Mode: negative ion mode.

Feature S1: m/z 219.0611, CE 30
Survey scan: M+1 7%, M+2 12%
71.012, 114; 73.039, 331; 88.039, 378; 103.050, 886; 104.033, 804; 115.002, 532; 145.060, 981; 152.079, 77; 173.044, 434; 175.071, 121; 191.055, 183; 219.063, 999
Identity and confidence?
Mass differences fit CO2 to 175.071, C2H2O3 to 145.060. Low-mass fragments fit 145.060 C5H9N2O3-, 115.002 C4H3O4-, 103.050 C3H7N2O2-, 88.039 C3H6NO2-, 73.039 C2H5N2O-. No formula scored well. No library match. Observed at 9.5 min.

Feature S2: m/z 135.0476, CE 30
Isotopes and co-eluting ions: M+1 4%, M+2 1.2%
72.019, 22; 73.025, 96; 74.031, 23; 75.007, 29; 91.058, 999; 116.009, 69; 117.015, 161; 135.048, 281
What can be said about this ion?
Mass differences fit CO2 to 91.058. Candidate ion formulas, none certain: C5H11O2S- (score 0.11, explains 37%). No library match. Observed at 9.5 min.

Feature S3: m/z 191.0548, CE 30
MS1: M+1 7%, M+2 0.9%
57.033, 10; 59.012, 12; 74.023, 9; 85.028, 121 (C4H5O2-); 87.007, 75 (C3H3O3-); 93.033, 15 (C6H5O-); 102.947, 25; 104.033, 5; 111.007, 155 (C5H3O3-); 127.038, 36 (C6H7O3-); 129.018, 13 (C5H5O4-); 131.045, 57; 161.055, 33; 173.044, 19 (C7H9O5-); 191.055, 999 (precursor)
What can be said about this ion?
Ion formula C7H11O6-; adduct and structure open. A better scan would help confirm this. (p = 0.97). Observed at 9.6 min.

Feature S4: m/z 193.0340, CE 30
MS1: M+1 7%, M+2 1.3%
57.033, 48; 59.012, 886 (C2H3O2-); 71.012, 480 (C3H3O2-); 72.992, 925 (C2HO3-); 73.028, 336 (C3H5O2-); 83.012, 39; 85.028, 553 (C4H5O2-); 89.023, 185 (C3H5O3-); 95.012, 138 (C5H3O2-); 99.007, 45 (C4H3O3-); 101.023, 274 (C4H5O3-); 103.002, 236 (C3H3O4-); 113.023, 999 (C5H5O3-); 129.018, 41 (C5H5O4-); 131.033, 138 (C5H7O4-); 133.012, 82 (C4H5O5-); 157.013, 52 (C6H5O5-); 193.034, 173 (precursor)
Which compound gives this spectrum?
Tentatively 2,3,4,5-tetrahydroxy-6-oxohexanoic acid, O=CC(O)C(O)C(O)C(O)C(=O)O or a related isomer (C6H10O7, [M-H]-). (p = 0.63). Observed at 9.5 min.
Ranked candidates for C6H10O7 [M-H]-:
63% 2,3,4,5-tetrahydroxy-6-oxohexanoic acid, O=CC(O)C(O)C(O)C(O)C(=O)O
15% Glucuronic acid, O=C(O)C1OC(O)C(O)C(O)C1O
4% 2,3,4-trihydroxy-3-(hydroxymethyl)-5-oxopentanoic acid, O=CC(O)C(O)(CO)C(O)C(=O)O
18% none of these

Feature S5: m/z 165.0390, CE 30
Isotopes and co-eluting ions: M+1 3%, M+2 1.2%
50.062, 22; 59.012, 102 (C2H3O2-); 72.992, 38; 74.898, 23; 75.007, 999 (C2H3O3-); 87.007, 48 (C3H3O3-); 96.968, 52; 97.914, 27; 121.028, 56; 129.018, 115 (C5H5O4-); 147.029, 143 (C5H7O5-); 151.984, 24; 165.039, 883 (precursor)
Which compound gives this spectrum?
[M-H]- of C5H10O6; best candidate, uncertain: Xylonic acid, O=C(O)C(O)C(O)C(O)CO. A better scan would help confirm this. (p = 0.61). Observed at 9.9 min.
Ranked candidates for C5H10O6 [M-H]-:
61% Xylonic acid, O=C(O)C(O)C(O)C(O)CO
3% Apionic acid, O=C(O)C(O)C(O)(CO)CO
36% none of these

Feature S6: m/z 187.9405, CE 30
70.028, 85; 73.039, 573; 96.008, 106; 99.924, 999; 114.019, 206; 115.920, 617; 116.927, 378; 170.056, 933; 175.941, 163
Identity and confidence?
Reads as metal adduct ion. (p = 0.68). Observed at 9.6 min.

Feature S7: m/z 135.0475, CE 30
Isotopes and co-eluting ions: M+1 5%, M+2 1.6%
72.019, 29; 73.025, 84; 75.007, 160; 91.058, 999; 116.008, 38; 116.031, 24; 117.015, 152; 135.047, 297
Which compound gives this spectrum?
Mass differences fit CO2 to 91.058. Candidate ion formulas, none certain: C5H11O2S- (score 0.22, explains 41%). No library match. Observed at 9.6 min.

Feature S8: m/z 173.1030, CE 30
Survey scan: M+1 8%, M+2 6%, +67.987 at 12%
93.033, 29; 131.081, 999 (C5H11N2O2-); 156.077, 43 (C6H10N3O2-); 173.103, 79 (precursor)
Best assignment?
[M-H]- of C6H14N4O2; best candidate, uncertain: Arginine, NC(N)=NCCCC(N)C(=O)O. Class: Carboxylic acids and derivatives. (p = 0.64). Observed at 9.7 min.
Ranked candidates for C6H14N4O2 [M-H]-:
64% Arginine, NC(N)=NCCCC(N)C(=O)O
36% none of these

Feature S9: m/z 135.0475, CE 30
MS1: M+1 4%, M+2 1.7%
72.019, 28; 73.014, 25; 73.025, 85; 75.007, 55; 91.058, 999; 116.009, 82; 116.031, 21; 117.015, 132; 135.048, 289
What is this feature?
Mass differences fit CO2 to 91.058. Candidate ion formulas, none certain: C5H11O2S- (score 0.13, explains 34%). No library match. Observed at 9.5 min.

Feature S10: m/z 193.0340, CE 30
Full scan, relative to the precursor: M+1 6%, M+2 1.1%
57.033, 46 (C3H5O-); 59.012, 927 (C2H3O2-); 71.012, 484 (C3H3O2-); 72.992, 999 (C2HO3-); 73.028, 346 (C3H5O2-); 83.012, 48 (C4H3O2-); 85.028, 589 (C4H5O2-); 89.023, 176 (C3H5O3-); 95.012, 145 (C5H3O2-); 99.007, 38; 101.023, 292 (C4H5O3-); 103.002, 228 (C3H3O4-); 113.023, 978 (C5H5O3-); 129.018, 34; 131.033, 128 (C5H7O4-); 133.012, 91 (C4H5O5-); 193.035, 162 (precursor)
Identity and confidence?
Tentatively 2,3,4,5-tetrahydroxy-6-oxohexanoic acid, O=CC(O)C(O)C(O)C(O)C(=O)O or a related isomer (C6H10O7, [M-H]-). (p = 0.63). Observed at 9.6 min.
Ranked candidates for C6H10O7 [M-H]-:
63% 2,3,4,5-tetrahydroxy-6-oxohexanoic acid, O=CC(O)C(O)C(O)C(O)C(=O)O
15% Glucuronic acid, O=C(O)C1OC(O)C(O)C(O)C1O
4% 2,3,4-trihydroxy-3-(hydroxymethyl)-5-oxopentanoic acid, O=CC(O)C(O)(CO)C(O)C(=O)O
18% none of these

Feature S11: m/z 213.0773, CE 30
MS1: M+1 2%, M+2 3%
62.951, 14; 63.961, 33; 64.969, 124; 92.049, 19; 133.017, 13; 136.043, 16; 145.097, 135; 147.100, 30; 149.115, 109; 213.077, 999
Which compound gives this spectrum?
Low-mass fragments fit 92.049 C6H6N-. No formula scored well. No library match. Observed at 9.8 min.

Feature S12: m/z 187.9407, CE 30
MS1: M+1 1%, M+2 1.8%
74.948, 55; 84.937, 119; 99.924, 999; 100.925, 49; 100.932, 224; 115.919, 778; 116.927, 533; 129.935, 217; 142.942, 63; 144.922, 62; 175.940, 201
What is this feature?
Reads as inorganic or metal-containing ion. (p = 0.80). Observed at 9.5 min.

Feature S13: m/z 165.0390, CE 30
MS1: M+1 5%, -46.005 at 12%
57.033, 28; 59.012, 52 (C2H3O2-); 71.012, 31; 72.991, 28; 75.007, 999 (C2H3O3-); 87.007, 41 (C3H3O3-); 111.007, 26; 121.028, 37; 129.018, 123 (C5H5O4-); 147.028, 185 (C5H7O5-); 165.039, 996 (precursor)
Which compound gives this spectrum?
Tentative composition C5H9O6-. Another ion of the same compound would help confirm this. (p = 0.54). Observed at 9.7 min.

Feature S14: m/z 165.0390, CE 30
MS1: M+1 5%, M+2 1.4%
53.978, 20; 57.033, 29; 59.012, 100; 63.031, 23; 72.992, 37 (C2HO3-); 75.007, 806 (C2H3O3-); 87.007, 26; 96.968, 27; 121.028, 78; 129.018, 123 (C5H5O4-); 147.028, 140 (C5H7O5-); 165.039, 999 (precursor)
Identity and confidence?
Tentative composition C5H9O6-. Another ion of the same compound would help confirm this. (p = 0.52). Observed at 9.8 min.

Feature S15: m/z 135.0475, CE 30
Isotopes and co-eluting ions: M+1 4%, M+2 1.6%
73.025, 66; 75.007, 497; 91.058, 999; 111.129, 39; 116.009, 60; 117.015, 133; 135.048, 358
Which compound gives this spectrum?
Mass differences fit CO2 to 91.058. No formula scored well. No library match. Observed at 9.8 min.

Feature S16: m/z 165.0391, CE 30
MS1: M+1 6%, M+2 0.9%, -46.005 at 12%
57.033, 33; 59.012, 101 (C2H3O2-); 71.012, 36; 72.991, 39; 75.007, 999 (C2H3O3-); 85.028, 27; 87.007, 39; 96.968, 33; 121.028, 46; 129.018, 95 (C5H5O4-); 132.953, 21; 147.028, 132 (C5H7O5-); 165.039, 946 (precursor)
What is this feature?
Tentative composition C5H9O6-. Another ion of the same compound would help confirm this. (p = 0.60). Observed at 9.7 min.

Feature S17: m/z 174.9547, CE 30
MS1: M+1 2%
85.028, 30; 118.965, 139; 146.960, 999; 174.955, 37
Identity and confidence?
Reads as inorganic or metal-containing ion. A better scan would help confirm this. (p = 0.78). Observed at 9.9 min.

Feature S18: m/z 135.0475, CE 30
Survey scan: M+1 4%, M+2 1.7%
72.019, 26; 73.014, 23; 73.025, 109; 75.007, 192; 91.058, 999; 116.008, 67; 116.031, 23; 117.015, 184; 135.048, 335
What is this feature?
Mass differences fit CO2 to 91.058. Candidate ion formulas, none certain: C5H11O2S- (score 0.13, explains 34%). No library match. Observed at 9.6 min.

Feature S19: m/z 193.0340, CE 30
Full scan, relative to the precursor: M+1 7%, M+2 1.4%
57.033, 55; 59.012, 914 (C2H3O2-); 71.012, 488 (C3H3O2-); 72.992, 914 (C2HO3-); 73.028, 300 (C3H5O2-); 83.012, 38; 85.028, 580 (C4H5O2-); 89.023, 185 (C3H5O3-); 95.012, 122 (C5H3O2-); 99.007, 52 (C4H3O3-); 101.023, 280 (C4H5O3-); 103.002, 205 (C3H3O4-); 113.023, 999 (C5H5O3-); 129.018, 41 (C5H5O4-); 131.034, 120 (C5H7O4-); 133.013, 91 (C4H5O5-); 157.013, 55 (C6H5O5-); 193.035, 164 (precursor)
Best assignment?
Tentatively 2,3,4,5-tetrahydroxy-6-oxohexanoic acid, O=CC(O)C(O)C(O)C(O)C(=O)O or a related isomer (C6H10O7, [M-H]-). (p = 0.63). Observed at 9.5 min.
Ranked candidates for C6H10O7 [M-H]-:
63% 2,3,4,5-tetrahydroxy-6-oxohexanoic acid, O=CC(O)C(O)C(O)C(O)C(=O)O
15% Glucuronic acid, O=C(O)C1OC(O)C(O)C(O)C1O
4% 2,3,4-trihydroxy-3-(hydroxymethyl)-5-oxopentanoic acid, O=CC(O)C(O)(CO)C(O)C(=O)O
18% none of these

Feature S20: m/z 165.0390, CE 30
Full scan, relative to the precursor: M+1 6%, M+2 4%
57.963, 32; 59.012, 77 (C2H3O2- acetate or sugar cross-ring ion); 71.012, 33; 72.991, 37; 75.007, 999 (C2H3O3-); 87.007, 35; 96.968, 42; 121.028, 55; 123.848, 38; 129.018, 57 (C5H5O4-); 147.029, 139 (C5H7O5-); 165.039, 835 (precursor)
Annotation?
Likely Xylonic acid, O=C(O)C(O)C(O)C(O)CO (C5H10O6, [M-H]-). (p = 0.78). Observed at 9.8 min.
Ranked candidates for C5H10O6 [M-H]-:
78% Xylonic acid, O=C(O)C(O)C(O)C(O)CO
22% none of these

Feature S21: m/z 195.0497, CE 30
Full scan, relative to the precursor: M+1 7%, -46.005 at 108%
59.012, 169 (C2H3O2-); 71.012, 51 (C3H3O2-); 75.007, 695 (C2H3O3-); 80.936, 29; 85.028, 36 (C4H5O2-); 87.007, 139 (C3H3O3-); 91.048, 31; 99.007, 41 (C4H3O3-); 106.000, 39; 111.035, 36; 129.018, 255 (C5H5O4-); 136.927, 32; 177.038, 76 (C6H9O6-); 195.050, 999 (precursor)
Annotation?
Tentative composition C6H11O7-. The call may need more than this one scan. (p = 0.75). Observed at 9.7 min.

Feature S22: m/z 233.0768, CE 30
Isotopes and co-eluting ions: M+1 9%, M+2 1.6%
59.012, 186; 74.023, 303 (C2H4NO2-); 93.033, 97 (C6H5O-); 100.924, 86; 104.034, 875 (C3H6NO3-); 115.086, 51 (C5H11N2O-); 116.919, 71; 127.086, 514 (C6H11N2O-); 128.034, 356 (C5H6NO3-); 141.065, 585 (C6H9N2O2-); 146.045, 365 (C5H8NO4-); 153.065, 69 (C7H9N2O2-); 171.076, 429 (C7H11N2O3-); 173.044, 642 (C7H9O5-); 176.941, 52; 185.055, 999 (C7H9N2O4-); 215.066, 191 (C8H11N2O5-); 233.075, 528 (precursor)
Best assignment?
Tentatively H-glu-ser-oh, NC(CCC(=O)O)C(=O)NC(CO)C(=O)O or a related isomer (C8H14N2O6, [M-H]-). (p = 0.54). Observed at 9.5 min.
Ranked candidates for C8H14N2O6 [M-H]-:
54% H-glu-ser-oh, NC(CCC(=O)O)C(=O)NC(CO)C(=O)O
12% NC(CCC(=O)NC(CO)C(=O)O)C(=O)O
34% none of these

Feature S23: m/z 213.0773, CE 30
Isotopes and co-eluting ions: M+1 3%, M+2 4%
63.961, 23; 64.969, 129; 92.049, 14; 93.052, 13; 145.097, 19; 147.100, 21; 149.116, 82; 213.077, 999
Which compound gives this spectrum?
Low-mass fragments fit 92.049 C6H6N-. No formula scored well. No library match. Observed at 9.8 min.

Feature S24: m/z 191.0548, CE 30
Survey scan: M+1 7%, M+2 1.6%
57.033, 8; 59.012, 11 (C2H3O2-); 85.028, 113 (C4H5O2-); 87.007, 75 (C3H3O3-); 93.033, 17 (C6H5O-); 102.947, 21; 111.007, 130 (C5H3O3-); 111.044, 8 (C6H7O2-); 127.038, 30 (C6H7O3-); 129.018, 11 (C5H5O4-); 131.045, 32; 161.056, 18; 171.029, 8; 173.044, 22 (C7H9O5-); 191.055, 999 (precursor)
Best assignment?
Ion formula C7H11O6-; adduct and structure open. A better scan would help confirm this. (p = 0.96). Observed at 9.5 min.

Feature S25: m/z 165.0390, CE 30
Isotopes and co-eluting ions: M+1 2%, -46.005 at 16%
57.033, 42 (C3H5O-); 59.012, 78 (C2H3O2-); 73.938, 30; 75.007, 999 (C2H3O3-); 121.028, 50; 129.019, 49 (C5H5O4-); 147.029, 129 (C5H7O5-); 165.039, 898 (precursor)
Annotation?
Tentative composition C5H9O6-. Another ion of the same compound would help confirm this. (p = 0.63). Observed at 9.6 min.

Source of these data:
Source: Homo sapiens
Instrument: Thermo Q Exactive Plus Orbitrap
Preparation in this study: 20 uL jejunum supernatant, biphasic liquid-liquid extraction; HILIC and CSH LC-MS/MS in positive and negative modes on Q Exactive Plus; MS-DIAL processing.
Method: HILIC, negative mode
Time: time point 12
Material: jejunum lumen supernatant
Sample metadata: factor: Time point 12
Project: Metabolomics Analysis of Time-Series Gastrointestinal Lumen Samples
